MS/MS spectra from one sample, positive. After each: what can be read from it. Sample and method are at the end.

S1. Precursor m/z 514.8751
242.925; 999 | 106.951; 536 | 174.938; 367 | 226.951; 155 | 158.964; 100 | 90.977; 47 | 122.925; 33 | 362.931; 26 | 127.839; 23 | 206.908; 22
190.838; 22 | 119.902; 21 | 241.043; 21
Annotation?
Likely inorganic or metal-containing ion. Confidence 0.80. RT 1.8 min.

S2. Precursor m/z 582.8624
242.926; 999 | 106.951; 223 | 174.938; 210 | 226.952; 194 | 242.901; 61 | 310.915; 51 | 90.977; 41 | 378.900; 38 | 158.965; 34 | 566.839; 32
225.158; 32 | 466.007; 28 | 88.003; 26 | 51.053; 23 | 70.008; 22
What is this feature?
Likely inorganic or metal-containing ion. Confidence 0.80. RT 1.8 min.

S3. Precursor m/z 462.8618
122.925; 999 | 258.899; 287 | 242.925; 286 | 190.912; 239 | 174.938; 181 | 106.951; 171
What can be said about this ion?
Likely inorganic or metal-containing ion. Confidence 0.80. RT 1.8 min.

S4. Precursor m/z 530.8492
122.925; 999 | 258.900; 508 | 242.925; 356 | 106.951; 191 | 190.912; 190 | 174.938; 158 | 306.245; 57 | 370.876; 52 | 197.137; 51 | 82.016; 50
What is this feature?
Likely inorganic or metal-containing ion. Confidence 0.80. RT 1.8 min.

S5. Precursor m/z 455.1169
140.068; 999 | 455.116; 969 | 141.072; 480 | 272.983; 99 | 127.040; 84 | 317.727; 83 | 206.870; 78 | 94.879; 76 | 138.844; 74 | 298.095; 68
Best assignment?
The ion is C18H24NaO12+. This ion alone may not settle the call. RT 1.8 min.

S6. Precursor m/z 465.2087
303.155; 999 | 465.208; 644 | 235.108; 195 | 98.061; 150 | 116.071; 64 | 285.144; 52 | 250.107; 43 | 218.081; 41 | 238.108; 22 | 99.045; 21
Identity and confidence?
Tentatively COC1=C(NC(CCC(N)=O)COC2OC(CO)C(O)C(O)C2O)CC(O)(CO)CC1=O or a related isomer (C19H32N2O11, [M+H]+). Confidence 0.51. RT 1.9 min.
Assigned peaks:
465.208 C19H33N2O11+ precursor
303.155 C13H23N2O6+
285.144 C13H21N2O5+
250.107 C13H16NO4+
235.108 C12H15N2O3+
218.081 C12H12NO3+
116.071 C5H10NO2+
98.061 C5H8NO+
Structure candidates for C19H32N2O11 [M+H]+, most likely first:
COC1=C(NC(CCC(N)=O)COC2OC(CO)C(O)C(O)C2O)CC(O)(CO)CC1=O: 38%
COC1=C(NC(CCC(N)=O)COC2C(CO)OC(O)C(O)C2O)CC(O)(CO)CC1=O: 18%
COC1=C(NC(CO)CCC(N)=O)CC(CO)(OC2C(CO)OC(O)C(O)C2O)CC1=O: 3%
none of these: 41%

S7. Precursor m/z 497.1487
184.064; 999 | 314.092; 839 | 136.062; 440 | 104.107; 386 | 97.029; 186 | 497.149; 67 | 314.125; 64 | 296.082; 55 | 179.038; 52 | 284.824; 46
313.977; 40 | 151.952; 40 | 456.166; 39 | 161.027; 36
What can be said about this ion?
Fragments with one fitting formula: 136.062 C5H6N5+, 104.107 C5H14NO+, 97.029 C5H5O2+. Often a marker: 136.062 (protonated adenine), 104.107 (choline); isomers are possible. RT 1.9 min.

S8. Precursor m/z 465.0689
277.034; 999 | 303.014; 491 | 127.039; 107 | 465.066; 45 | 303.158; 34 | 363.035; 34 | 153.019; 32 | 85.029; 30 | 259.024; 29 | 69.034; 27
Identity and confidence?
Tentatively O=C1OCC2OC(O)C(OC(=O)c3cc(O)c(O)c(O)c3-c3c1cc(O)c(O)c3O)C(O)C2O or a related isomer (C20H18O14, [M+H-H2O]+). Likely class: Tannins. Confidence 0.51. RT 1.9 min.
Assigned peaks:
465.066 C20H17O13+ precursor
277.034 C13H9O7+
127.039 C6H7O3+
Structure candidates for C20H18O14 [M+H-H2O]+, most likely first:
O=C1OCC2OC(O)C(O)C(OC(=O)c3cc(O)c(O)c(O)c3-c3c1cc(O)c(O)c3O)C2O: 5%
O=C1OCC2OC(O)C(OC(=O)c3cc(O)c(O)c(O)c3-c3c1cc(O)c(O)c3O)C(O)C2O: 4%
O=C1OC2C(O)OC(CO)C(O)C2OC(=O)c2cc(O)c(O)c(O)c2-c2c1cc(O)c(O)c2O: 4%
O=CC(O)C1OC(=O)c2cc(O)c(O)c(O)c2-c2c(cc(O)c(O)c2O)C(=O)OCC(O)C1O: 4%
O=C1OCC2OC(O)C(O)C(O)C2OC(=O)c2cc(O)c(O)c(O)c2-c2c1cc(O)c(O)c2O: 4%
none of these: 79%

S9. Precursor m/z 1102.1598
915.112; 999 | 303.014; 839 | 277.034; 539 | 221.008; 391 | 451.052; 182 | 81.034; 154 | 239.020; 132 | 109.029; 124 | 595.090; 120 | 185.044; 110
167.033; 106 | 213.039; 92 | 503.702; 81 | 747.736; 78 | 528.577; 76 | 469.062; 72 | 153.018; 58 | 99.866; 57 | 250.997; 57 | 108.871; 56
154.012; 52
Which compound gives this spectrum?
Likely formula C46H36O31 ([M+NH4]+, ion C46H40NO31+). Likely class: Tannins. Confidence 0.95. RT 2.1 min.
Assigned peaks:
469.062 C19H17O14+
451.052 C19H15O13+
277.034 C13H9O7+
239.020 C10H7O7+
213.039 C9H9O6+
185.044 C8H9O5+
167.033 C8H7O4+
153.018 C7H5O4+
109.029 C6H5O2+
81.034 C5H5O+
Structure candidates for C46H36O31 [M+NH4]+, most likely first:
O=C(OC1OC2COC(=O)c3cc(O)c(O)c(O)c3-c3c(cc(O)c(O)c3O)C(=O)OC3C2OC(=O)C24CC5(O)OC6(OCC(O)C6O)C2OC2(O)C4c4c(cc(O)c(O)c4OC52O)C(=O)OC13)c1cc(O)c(O)c(O)c1: 14%
O=C(OC1OC2COC(=O)c3cc(O)c(O)c(O)c3-c3c(cc(O)c(O)c3O)C(=O)OC3C2OC(=O)C24CC5(O)OC6(OCC(O)C6O)C2OC5(O)C2(O)Oc5c(O)c(O)cc(c5C42)C(=O)OC13)c1cc(O)c(O)c(O)c1: 8%
none of these: 78%

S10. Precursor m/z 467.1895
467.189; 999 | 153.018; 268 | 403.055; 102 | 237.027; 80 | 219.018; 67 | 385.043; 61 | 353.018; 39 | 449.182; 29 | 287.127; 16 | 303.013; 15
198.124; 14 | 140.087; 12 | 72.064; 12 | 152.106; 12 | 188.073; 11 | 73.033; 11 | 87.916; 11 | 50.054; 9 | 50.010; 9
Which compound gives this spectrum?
The ion is C21H32NaO10+. This scan alone may not settle the call. RT 2.1 min.

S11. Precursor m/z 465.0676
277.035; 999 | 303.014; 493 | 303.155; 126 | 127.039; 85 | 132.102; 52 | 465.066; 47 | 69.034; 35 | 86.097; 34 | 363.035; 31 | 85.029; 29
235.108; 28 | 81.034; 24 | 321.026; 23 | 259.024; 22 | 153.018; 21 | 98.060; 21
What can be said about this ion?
Tentatively O=C1OCC2OC(O)C(OC(=O)c3cc(O)c(O)c(O)c3-c3c1cc(O)c(O)c3O)C(O)C2O or a related isomer (C20H18O14, [M+H-H2O]+). Confidence 0.51. RT 2.3 min.
Assigned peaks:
465.066 C20H17O13+ precursor
277.035 C13H9O7+
127.039 C6H7O3+
Structure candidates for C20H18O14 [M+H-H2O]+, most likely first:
O=C1OCC2OC(O)C(O)C(OC(=O)c3cc(O)c(O)c(O)c3-c3c1cc(O)c(O)c3O)C2O: 5%
O=C1OCC2OC(O)C(OC(=O)c3cc(O)c(O)c(O)c3-c3c1cc(O)c(O)c3O)C(O)C2O: 4%
O=C1OC2C(O)OC(CO)C(O)C2OC(=O)c2cc(O)c(O)c(O)c2-c2c1cc(O)c(O)c2O: 4%
O=CC(O)C1OC(=O)c2cc(O)c(O)c(O)c2-c2c(cc(O)c(O)c2O)C(=O)OCC(O)C1O: 4%
O=C1OCC2OC(O)C(O)C(O)C2OC(=O)c2cc(O)c(O)c(O)c2-c2c1cc(O)c(O)c2O: 4%
none of these: 79%

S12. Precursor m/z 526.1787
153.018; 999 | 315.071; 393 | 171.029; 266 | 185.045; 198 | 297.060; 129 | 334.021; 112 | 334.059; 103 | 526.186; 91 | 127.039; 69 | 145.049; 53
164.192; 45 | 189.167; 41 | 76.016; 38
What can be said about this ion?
Fragments with one fitting formula: 127.039 C6H7O3+. RT 2.3 min.

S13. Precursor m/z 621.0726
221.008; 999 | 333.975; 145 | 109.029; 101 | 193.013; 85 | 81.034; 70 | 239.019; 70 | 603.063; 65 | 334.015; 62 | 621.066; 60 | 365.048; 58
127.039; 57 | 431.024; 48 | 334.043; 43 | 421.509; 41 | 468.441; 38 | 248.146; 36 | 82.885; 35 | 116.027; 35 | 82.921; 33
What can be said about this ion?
Ion formula probably C26H21O18+. Confidence 0.51. RT 2.6 min.
Assigned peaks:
621.066 C26H21O18+ precursor
603.063 C26H19O17+
431.024 C19H11O12+
239.019 C10H7O7+
193.013 C9H5O5+
127.039 C6H7O3+
109.029 C6H5O2+
81.034 C5H5O+

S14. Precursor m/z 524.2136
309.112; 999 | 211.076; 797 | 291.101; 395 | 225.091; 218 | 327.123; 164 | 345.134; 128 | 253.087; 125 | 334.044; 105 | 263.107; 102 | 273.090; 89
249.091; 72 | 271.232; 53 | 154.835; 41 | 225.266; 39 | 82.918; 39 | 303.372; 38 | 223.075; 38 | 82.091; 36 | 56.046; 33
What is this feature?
Likely formula C25H30O11 ([M+NH4]+, ion C25H34NO11+). Likely class: Diarylheptanoids. Confidence 0.98. RT 3.2 min.
Assigned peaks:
345.134 C19H21O6+
327.123 C19H19O5+
273.090 C19H13O2+
263.107 C18H15O2+
253.087 C16H13O3+
249.091 C17H13O2+
225.091 C15H13O2+
211.076 C14H11O2+

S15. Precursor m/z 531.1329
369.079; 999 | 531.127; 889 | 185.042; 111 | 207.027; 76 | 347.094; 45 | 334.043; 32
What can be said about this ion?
Candidate ion formulas, none certain: C26H27O10S+ (88% of fragment height). Mass differences fit C6H10O5 to 369.079. RT 3.3 min.

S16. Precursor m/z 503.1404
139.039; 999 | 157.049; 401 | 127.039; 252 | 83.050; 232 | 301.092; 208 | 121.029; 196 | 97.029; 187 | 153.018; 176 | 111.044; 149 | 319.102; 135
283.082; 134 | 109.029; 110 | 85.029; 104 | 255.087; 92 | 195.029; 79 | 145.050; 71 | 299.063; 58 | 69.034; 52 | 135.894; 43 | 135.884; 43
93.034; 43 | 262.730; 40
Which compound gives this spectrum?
Likely formula C21H26O14 ([M+H]+, ion C21H27O14+). Confidence 0.86. RT 3.5 min.
Assigned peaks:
319.102 C13H19O9+
301.092 C13H17O8+
299.063 C9H15O11+
283.082 C13H15O7+
255.087 C12H15O6+
195.029 C9H7O5+
157.049 C7H9O4+
153.018 C7H5O4+
145.050 C6H9O4+
139.039 C7H7O3+
127.039 C6H7O3+
121.029 C7H5O2+
111.044 C6H7O2+
109.029 C6H5O2+
97.029 C5H5O2+
93.034 C6H5O+
85.029 C4H5O2+
83.050 C5H7O+
69.034 C4H5O+

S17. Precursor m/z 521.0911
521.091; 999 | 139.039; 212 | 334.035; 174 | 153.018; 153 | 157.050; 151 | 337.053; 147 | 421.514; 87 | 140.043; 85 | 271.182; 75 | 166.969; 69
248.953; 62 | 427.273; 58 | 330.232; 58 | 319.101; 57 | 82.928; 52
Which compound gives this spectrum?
The ion is C21H22NaO14+. This ion alone may not settle the call. RT 3.5 min.

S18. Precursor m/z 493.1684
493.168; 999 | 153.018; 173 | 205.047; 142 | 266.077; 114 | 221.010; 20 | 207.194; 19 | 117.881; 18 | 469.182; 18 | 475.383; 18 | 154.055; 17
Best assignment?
Likely formula C22H30O11 ([M+Na]+, ion C22H30NaO11+). This scan alone may not settle the call. Confidence 0.91. RT 3.5 min.
Assigned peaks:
493.168 C22H30NaO11+ precursor
266.077 C11H15NaO6+•
205.047 C9H10NaO4+
153.018 C7H5O4+
Structure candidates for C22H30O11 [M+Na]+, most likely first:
COc1cc(C(O)C(CO)Oc2c(OC)cc(C(O)C(O)CO)cc2OC)cc(OC)c1O (in silico): 16%
none of these: 84%

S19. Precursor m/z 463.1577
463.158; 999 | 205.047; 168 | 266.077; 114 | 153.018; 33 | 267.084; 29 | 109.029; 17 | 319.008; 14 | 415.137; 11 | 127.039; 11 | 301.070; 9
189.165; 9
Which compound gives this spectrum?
Tentatively COc1cc(C(O)C(CO)Oc2c(OC)cc(C(O)C(O)CO)cc2OC)ccc1O (C21H28O10, [M+Na]+). Confidence 0.59. RT 3.6 min.
Assigned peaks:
463.158 C21H28NaO10+ precursor
415.137 C20H24NaO8+
319.008 C12H8NaO9+
267.084 C11H16NaO6+
266.077 C11H15NaO6+•
205.047 C9H10NaO4+
189.165 C14H21+
153.018 C7H5O4+
127.039 C6H7O3+
109.029 C6H5O2+
Structure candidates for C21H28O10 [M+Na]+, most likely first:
COc1cc(C(O)C(CO)Oc2c(OC)cc(C(O)C(O)CO)cc2OC)ccc1O: 59%
none of these: 41%

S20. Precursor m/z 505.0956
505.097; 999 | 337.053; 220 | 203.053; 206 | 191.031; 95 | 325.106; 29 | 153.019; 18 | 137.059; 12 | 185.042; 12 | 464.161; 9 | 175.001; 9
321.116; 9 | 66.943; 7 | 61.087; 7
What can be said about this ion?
Likely formula C21H22O13 ([M+Na]+, ion C21H22NaO13+). Confidence 0.97. RT 3.6 min.
Assigned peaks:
505.097 C21H22NaO13+ precursor
337.053 C13H14NaO9+
203.053 C6H12NaO6+
191.031 C8H8NaO4+
185.042 C6H10NaO5+
175.001 C7H4NaO4+
153.019 C7H5O4+
137.059 C8H9O2+
Structure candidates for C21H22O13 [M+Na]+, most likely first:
Myrciaphenone B, CC(=O)c1c(O)cc(O)cc1OC1OC(COC(=O)c2cc(O)c(O)c(O)c2)C(O)C(O)C1O: 5%
COc1cc(C(=O)O)ccc1OC1OC(COC(=O)c2cc(O)c(O)c(O)c2)C(O)C(O)C1O: 5%
none of these: 90%

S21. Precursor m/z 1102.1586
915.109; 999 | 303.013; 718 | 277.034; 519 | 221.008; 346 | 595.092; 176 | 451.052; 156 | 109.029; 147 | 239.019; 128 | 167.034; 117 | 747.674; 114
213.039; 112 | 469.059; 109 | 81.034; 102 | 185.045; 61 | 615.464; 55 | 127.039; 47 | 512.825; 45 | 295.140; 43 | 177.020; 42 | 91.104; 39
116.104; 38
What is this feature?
Likely formula C46H36O31 ([M+NH4]+, ion C46H40NO31+). Likely class: Tannins. Confidence 0.95. RT 3.6 min.
Assigned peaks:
915.109 C39H31O26+
451.052 C19H15O13+
295.140 C12H23O8+
277.034 C13H9O7+
239.019 C10H7O7+
213.039 C9H9O6+
185.045 C8H9O5+
167.034 C8H7O4+
127.039 C6H7O3+
109.029 C6H5O2+
81.034 C5H5O+
Structure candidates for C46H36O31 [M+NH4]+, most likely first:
O=C(OC1OC2COC(=O)c3cc(O)c(O)c(O)c3-c3c(cc(O)c(O)c3O)C(=O)OC3C2OC(=O)C24CC5(O)OC6(OCC(O)C6O)C2OC2(O)C4c4c(cc(O)c(O)c4OC52O)C(=O)OC13)c1cc(O)c(O)c(O)c1: 14%
O=C(OC1OC2COC(=O)c3cc(O)c(O)c(O)c3-c3c(cc(O)c(O)c3O)C(=O)OC3C2OC(=O)C24CC5(O)OC6(OCC(O)C6O)C2OC5(O)C2(O)Oc5c(O)c(O)cc(c5C42)C(=O)OC13)c1cc(O)c(O)c(O)c1: 8%
none of these: 78%

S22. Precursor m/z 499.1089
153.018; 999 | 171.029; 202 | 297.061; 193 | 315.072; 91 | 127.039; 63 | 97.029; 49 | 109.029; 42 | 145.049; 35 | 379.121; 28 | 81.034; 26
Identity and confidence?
Tentatively COC(=O)c1cc(O)c(O)c(OC2OC(COC(=O)c3cc(O)c(O)c(O)c3)C(O)C(O)C2O)c1 or a related isomer (C21H22O14, [M+H]+). Confidence 0.53. RT 3.7 min.
Assigned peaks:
315.072 C13H15O9+
297.061 C13H13O8+
171.029 C7H7O5+
153.018 C7H5O4+
127.039 C6H7O3+
109.029 C6H5O2+
97.029 C5H5O2+

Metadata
Organism or sample type: Carpinus betulus
Mass spectrometer: Orbitrap Fusion
Material: stem
Setting: botanical garden, adult live plants
Data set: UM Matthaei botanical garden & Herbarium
